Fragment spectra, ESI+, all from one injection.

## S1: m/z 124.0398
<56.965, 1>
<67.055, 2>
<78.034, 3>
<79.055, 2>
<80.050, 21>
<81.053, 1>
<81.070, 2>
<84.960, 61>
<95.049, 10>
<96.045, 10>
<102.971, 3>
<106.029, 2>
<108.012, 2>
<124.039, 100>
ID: Ion formula C6H6NO2+; adduct and structure open. RT 1.1 min.

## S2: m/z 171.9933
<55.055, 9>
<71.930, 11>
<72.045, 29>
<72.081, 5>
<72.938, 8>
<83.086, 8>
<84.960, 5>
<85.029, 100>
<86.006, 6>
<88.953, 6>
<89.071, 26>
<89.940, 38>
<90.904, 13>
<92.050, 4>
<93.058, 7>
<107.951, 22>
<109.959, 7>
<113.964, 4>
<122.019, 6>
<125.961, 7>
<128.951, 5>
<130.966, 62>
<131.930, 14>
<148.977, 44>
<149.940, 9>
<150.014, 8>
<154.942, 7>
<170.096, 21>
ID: Reads as inorganic or metal-containing ion. A better scan would help confirm this. RT 1.1 min.

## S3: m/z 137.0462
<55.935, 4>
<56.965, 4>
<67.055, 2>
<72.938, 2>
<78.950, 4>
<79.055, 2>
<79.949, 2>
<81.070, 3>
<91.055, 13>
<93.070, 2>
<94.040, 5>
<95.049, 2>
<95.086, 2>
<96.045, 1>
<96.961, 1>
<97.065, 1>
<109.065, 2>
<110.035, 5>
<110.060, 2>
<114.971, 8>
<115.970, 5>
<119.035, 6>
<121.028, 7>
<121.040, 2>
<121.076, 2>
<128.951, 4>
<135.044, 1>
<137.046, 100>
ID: Best ion formula, uncertain: C5H5N4O+. RT 1.2 min.

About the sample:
MS platform: Q Exactive Plus
Method: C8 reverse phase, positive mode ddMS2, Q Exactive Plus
Run type: pooled QC
Data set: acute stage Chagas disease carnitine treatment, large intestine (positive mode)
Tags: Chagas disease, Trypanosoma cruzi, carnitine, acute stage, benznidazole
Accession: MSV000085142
